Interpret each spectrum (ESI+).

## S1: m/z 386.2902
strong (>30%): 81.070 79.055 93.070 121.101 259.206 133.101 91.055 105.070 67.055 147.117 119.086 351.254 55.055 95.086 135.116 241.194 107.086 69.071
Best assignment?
Precursor loses H2O + NH3 to 351.254. Tentatively the lipid MG 18:3;O (C21H36O5, [M+NH4]+). Estimated probability 0.55. Energy setting: 27.5.

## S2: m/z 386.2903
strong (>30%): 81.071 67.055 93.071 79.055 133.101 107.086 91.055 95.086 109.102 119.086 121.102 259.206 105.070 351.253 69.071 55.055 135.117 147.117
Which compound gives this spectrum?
Precursor loses H2O + NH3 to 351.253. Peaks explained: 133.101 C10H13+, 107.086 C8H11+, 93.071 C7H9+, 81.071 C6H9+, 79.055 C6H7+, 67.055 C5H7+. Tentatively the lipid MG 18:3;O (C21H36O5, [M+NH4]+). Estimated probability 0.55. Energy setting: 27.5.

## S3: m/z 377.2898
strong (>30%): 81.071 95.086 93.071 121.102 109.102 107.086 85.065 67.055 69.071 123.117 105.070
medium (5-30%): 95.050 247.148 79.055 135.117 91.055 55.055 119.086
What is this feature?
Likely formula C20H40O6 ([M+H]+, ion C20H41O6+). Estimated probability 0.90. Energy setting: 27.5.

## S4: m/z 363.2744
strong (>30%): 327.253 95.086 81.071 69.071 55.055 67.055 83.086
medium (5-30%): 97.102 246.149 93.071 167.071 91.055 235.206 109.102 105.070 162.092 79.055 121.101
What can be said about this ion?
Precursor loses 2 H2O to 327.253. Probably MG 16:0;O2, C19H38O6, as [M+H]+. Estimated probability 0.79. Energy setting: 27.5.

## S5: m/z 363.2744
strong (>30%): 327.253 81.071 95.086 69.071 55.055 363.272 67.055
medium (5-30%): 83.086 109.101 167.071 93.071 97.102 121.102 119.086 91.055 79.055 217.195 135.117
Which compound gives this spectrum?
Precursor loses 2 H2O to 327.253. Probably MG 16:0;O2, C19H38O6, as [M+H]+. Estimated probability 0.79. Energy setting: 27.5.

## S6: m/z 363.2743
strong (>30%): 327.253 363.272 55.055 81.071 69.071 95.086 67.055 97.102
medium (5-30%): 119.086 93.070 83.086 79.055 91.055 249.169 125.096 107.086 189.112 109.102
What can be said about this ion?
Precursor loses 2 H2O to 327.253. By mass alone: 119.086 C9H11+, 97.102 C7H13+, 95.086 C7H11+. No confident formula. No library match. Energy setting: 27.5.

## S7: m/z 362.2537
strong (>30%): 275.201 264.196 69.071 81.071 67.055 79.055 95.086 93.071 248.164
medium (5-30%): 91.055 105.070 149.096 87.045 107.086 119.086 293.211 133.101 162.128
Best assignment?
Main product ions: 264.196 C16H26NO2+, 81.071 C6H9+, 69.071 C5H9+. Ion formula C18H36NO6+; adduct and structure open. Class: Fatty Acyls. Estimated probability 0.99. Energy setting: 27.5.

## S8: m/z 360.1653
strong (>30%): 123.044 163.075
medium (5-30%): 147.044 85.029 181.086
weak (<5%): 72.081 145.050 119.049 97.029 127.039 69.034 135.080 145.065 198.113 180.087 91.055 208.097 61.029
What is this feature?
Peaks explained: 163.075 C10H11O2+, 147.044 C9H7O2+, 123.044 C7H7O2+, 85.029 C4H5O2+. [M+NH4]+ of C16H22O8; a weak lead is CC(=O)CCc1ccc(OC2OC(CO)C(O)C(O)C2O)c(O)c1 or something close to it. Class: Organooxygen compounds. Estimated probability 0.50. Energy setting: 27.5.
Candidates for C16H22O8 [M+NH4]+, with the chance of each: Myzodendrone, CC(=O)CCc1ccc(O)c(OC2OC(CO)C(O)C(O)C2O)c1 16%; CC(=O)CCc1ccc(OC2OC(CO)C(O)C(O)C2O)c(O)c1 8%; other 76%

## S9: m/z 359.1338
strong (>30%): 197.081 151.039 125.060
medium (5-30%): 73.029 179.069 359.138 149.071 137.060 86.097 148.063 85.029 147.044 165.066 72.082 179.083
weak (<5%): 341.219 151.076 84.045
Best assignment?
Precursor loses C6H10O5 to 197.081. By mass alone: 137.060 C8H9O2+, 125.060 C7H9O2+. No confident formula. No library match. Energy setting: 27.5.

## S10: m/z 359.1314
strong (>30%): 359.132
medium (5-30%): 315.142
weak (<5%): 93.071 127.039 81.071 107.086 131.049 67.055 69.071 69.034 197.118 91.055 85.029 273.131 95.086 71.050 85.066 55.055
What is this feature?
Precursor loses CO2 to 315.142, C3H2O3 to 273.131. By mass alone: 127.039 C6H7O3+, 93.071 C7H9+, 81.071 C6H9+. Tentative formulas, best first: C14H24NaO9+ (score 0.31, explains 73%); C20H23O4S+ (score 0.25, explains 73%). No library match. Energy setting: 27.5.

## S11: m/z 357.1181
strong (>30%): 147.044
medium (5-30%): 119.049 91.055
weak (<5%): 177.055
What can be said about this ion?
Likely formula C16H20O9 ([M+H]+, ion C16H21O9+). Estimated probability 0.85. Energy setting: 27.5.
Candidates for C16H20O9 [M+H]+, with the chance of each: COC1(O)C(O)C(O)C(O)C(O)C1OC(=O)C=Cc1ccc(O)cc1 13%; other 87%

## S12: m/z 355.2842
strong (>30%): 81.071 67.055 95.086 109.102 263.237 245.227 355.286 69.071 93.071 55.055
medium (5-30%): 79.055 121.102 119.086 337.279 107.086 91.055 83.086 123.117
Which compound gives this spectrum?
Likely formula C21H38O4 ([M+H]+, ion C21H39O4+). Estimated probability 0.95. Energy setting: 27.5.

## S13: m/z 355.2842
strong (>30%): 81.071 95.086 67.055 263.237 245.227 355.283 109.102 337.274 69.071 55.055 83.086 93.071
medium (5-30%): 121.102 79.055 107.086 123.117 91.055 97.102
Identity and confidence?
Precursor loses H2O to 337.274. Fragment formulas: 95.086 C7H11+, 81.071 C6H9+, 67.055 C5H7+. Likely formula C21H38O4 ([M+H]+, ion C21H39O4+). Estimated probability 0.97. Energy setting: 27.5.

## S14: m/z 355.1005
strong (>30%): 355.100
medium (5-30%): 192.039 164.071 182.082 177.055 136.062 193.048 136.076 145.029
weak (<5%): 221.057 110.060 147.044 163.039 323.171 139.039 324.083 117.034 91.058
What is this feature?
Precursor loses C6H10O5 to 193.048. By mass alone: 136.076 C8H10NO+, 136.062 C5H6N5+, 110.060 C6H8NO+. Possible markers: 136.076 (tyrosine immonium), 136.062 (protonated adenine). No confident formula. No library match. Energy setting: 27.5.

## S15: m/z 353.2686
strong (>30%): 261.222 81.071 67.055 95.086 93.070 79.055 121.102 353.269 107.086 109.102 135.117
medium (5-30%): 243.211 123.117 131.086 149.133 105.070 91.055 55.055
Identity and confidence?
Tentatively the lipid MG 18:3 (C21H36O4, [M+H]+). Estimated probability 0.57. Energy setting: 27.5.

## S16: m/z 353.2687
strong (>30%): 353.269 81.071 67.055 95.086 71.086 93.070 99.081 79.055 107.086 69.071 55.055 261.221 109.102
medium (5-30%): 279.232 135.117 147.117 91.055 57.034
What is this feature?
Tentatively the lipid MG 18:3 (C21H36O4, [M+H]+). Estimated probability 0.56. Energy setting: 27.5.

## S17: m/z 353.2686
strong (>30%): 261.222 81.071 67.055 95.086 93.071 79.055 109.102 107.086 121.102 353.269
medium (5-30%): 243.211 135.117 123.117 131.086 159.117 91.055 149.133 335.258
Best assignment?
Precursor loses H2O to 335.258. Tentatively the lipid MG 18:3 (C21H36O4, [M+H]+). Estimated probability 0.57. Energy setting: 27.5.

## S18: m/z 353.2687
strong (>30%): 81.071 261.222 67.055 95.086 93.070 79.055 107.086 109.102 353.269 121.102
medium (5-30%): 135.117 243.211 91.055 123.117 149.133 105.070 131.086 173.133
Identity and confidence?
Tentatively the lipid MG 18:3 (C21H36O4, [M+H]+). Estimated probability 0.57. Energy setting: 27.5.

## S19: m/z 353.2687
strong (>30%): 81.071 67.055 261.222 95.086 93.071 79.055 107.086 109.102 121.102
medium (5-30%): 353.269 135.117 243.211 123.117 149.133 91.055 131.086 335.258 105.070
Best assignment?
Precursor loses H2O to 335.258. Assigned ions: 261.222 C18H29O+, 95.086 C7H11+, 81.071 C6H9+, 67.055 C5H7+. Tentatively the lipid MG 18:3 (C21H36O4, [M+H]+). Estimated probability 0.57. Energy setting: 27.5.

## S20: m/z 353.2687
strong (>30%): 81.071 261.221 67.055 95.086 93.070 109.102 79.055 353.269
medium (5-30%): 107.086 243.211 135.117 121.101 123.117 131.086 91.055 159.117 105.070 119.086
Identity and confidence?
Fragment formulas: 261.221 C18H29O+, 95.086 C7H11+, 81.071 C6H9+, 67.055 C5H7+. Tentatively the lipid MG 18:3 (C21H36O4, [M+H]+). Estimated probability 0.57. Energy setting: 27.5.

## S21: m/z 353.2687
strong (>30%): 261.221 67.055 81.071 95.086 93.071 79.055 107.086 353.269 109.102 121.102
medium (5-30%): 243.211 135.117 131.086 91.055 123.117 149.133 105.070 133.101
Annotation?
Main product ions: 261.221 C18H29O+, 67.055 C5H7+. Tentatively the lipid MG 18:3 (C21H36O4, [M+H]+). Estimated probability 0.57. Energy setting: 27.5.

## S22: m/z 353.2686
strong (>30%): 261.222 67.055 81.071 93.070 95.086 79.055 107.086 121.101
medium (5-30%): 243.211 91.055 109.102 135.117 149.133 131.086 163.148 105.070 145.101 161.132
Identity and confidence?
Tentatively the lipid MG 18:3 (C21H36O4, [M+H]+). Estimated probability 0.57. Energy setting: 27.5.

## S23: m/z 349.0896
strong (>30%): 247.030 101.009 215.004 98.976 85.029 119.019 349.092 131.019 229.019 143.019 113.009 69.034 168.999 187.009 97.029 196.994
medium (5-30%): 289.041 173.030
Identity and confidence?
By mass alone: 97.029 C5H5O2+, 85.029 C4H5O2+. No confident formula. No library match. Energy setting: 27.5.

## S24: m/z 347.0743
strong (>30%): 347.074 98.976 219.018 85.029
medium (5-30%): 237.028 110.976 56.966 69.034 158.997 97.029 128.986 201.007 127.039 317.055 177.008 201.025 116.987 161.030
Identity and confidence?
By mass alone: 127.039 C6H7O3+, 97.029 C5H5O2+. No confident formula. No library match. Energy setting: 27.5.

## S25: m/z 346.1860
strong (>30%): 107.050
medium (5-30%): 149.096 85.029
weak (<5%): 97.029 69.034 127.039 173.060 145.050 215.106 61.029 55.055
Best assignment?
Likely Rhododendrin, CC(CCc1ccc(O)cc1)OC1OC(CO)C(O)C(O)C1O or a close isomer (C16H24O7, [M+NH4]+). Class: Fatty Acyls. Estimated probability 0.70. Energy setting: 27.5.
Candidates for C16H24O7 [M+NH4]+, with the chance of each: Rhododendrin, CC(CCc1ccc(O)cc1)OC1OC(CO)C(O)C(O)C1O 70%; CC(O)CCc1ccc(OC2OC(CO)C(O)C(O)C2O)cc1 6%; other 24%

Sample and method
Study organism: Robinia pseudoacacia
Mass spectrometer: Q Exactive
Study: Reference metabolome of Robinia pseudoacacia, several tissues, redundant spectra removed
